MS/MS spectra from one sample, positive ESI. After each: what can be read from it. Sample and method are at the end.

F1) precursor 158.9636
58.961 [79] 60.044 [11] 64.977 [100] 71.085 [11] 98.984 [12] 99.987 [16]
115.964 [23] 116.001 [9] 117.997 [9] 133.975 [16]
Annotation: No annotation. Observed at 18.4 min.

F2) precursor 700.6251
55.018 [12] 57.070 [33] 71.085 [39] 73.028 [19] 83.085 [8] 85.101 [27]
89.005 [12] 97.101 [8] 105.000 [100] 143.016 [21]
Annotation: Ion formula probably C42H86NO4S+. Observed at 18.4 min.
Structure candidates for C42H82O4S [M+NH4]+, most likely first: octadecyl 3-(3-octadecoxy-3-oxopropyl)sulfanylpropanoate, CCCCCCCCCCCCCCCCCCOC(=O)CCSCCC(=O)OCCCCCCCCCCCCCCCCCC 0.22; CC(C)CCCCCCCCCCCCCCCOC(=O)CCSCCC(=O)OCCCCCCCCCCCCCCCC(C)C 0.07; CCCCCCCCC(CCCCCCCC)COC(=O)CCSCCC(=O)OCC(CCCCCCCC)CCCCCCCC 0.05; CCCCCCCCCCC(CCCCCCCC)COC(=O)CCSCCC(=O)OCC(CCCCCC)CCCCCCCC 0.03; not listed 0.63

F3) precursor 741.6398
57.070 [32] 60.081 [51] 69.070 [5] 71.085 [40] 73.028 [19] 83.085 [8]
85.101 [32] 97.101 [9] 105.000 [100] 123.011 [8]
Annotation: Small ions: 85.101 C6H13+, 73.028 C3H5O2+, 71.085 C5H11+, 60.081 C3H10N+, 57.070 C4H9+. Observed at 18.4 min.

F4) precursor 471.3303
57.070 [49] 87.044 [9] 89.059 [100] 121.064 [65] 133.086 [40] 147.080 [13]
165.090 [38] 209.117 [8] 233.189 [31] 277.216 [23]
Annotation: [M+H]+ of C26H46O7; best candidate, uncertain: CC(C)(C)CC(C)(C)c1ccc(OCCOCCOCCOCCOCCOCCO)cc1. Observed at 18.4 min.
Structure candidates for C26H46O7 [M+H]+, most likely first: CC(C)(C)CC(C)(C)c1ccc(OCCOCCOCCOCCOCCOCCO)cc1 0.56; not listed 0.44

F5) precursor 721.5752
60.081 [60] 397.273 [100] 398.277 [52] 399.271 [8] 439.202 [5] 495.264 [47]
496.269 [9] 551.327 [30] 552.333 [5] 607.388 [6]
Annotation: Ion formula probably C42H82NaO5S+. Another ion of the same compound would help confirm this. Much of the strong signal is not assigned to this ion. Observed at 18.3 min.

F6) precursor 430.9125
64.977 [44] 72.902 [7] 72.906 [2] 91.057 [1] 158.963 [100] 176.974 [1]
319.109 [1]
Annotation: Likely inorganic or metal-containing ion. Observed at 18.4 min.

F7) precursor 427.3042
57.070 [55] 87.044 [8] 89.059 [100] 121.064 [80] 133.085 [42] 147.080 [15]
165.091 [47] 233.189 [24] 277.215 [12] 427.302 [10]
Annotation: Assigned ions: 165.091 C10H13O2+, 121.064 C8H9O+, 57.070 C4H9+. Tentatively CC(C)(C)CC(C)(C)c1ccc(OCCOCCOCCOCCOCCO)cc1 or a related isomer (C24H42O6, [M+H]+). Observed at 18.3 min.
Structure candidates for C24H42O6 [M+H]+, most likely first: CC(C)(C)CC(C)(C)c1ccc(OCCOCCOCCOCCOCCO)cc1 0.40; not listed 0.60

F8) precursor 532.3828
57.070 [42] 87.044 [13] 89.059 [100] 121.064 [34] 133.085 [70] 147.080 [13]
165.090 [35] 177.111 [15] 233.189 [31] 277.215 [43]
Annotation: [M+NH4]+ of C28H50O8, probably CC(C)(C)CC(C)(C)c1ccc(OCCOCCOCCOCCOCCOCCOCCO)cc1. Observed at 18.4 min.
Structure candidates for C28H50O8 [M+NH4]+, most likely first: CC(C)(C)CC(C)(C)c1ccc(OCCOCCOCCOCCOCCOCCOCCO)cc1 0.78; not listed 0.22

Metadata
Organism or sample type: Staphylococcus aureus
Instrument: Q Exactive Plus
Study design: Staphylococcus aureus lipoprotein Lpl1 from strain SA113 was digested with trypsin and the resulting lipopeptides analysed by LC-MS/MS to determine their lipid moiety structures (diacyl and triacyl).
Extract: trypsin digest in MeOH/H2O 1:1
Strain: SA113
Material: purified lipoprotein Lpl1 tryptic digest
Data set: Staphylococcus aureus lipopeptides
Accession: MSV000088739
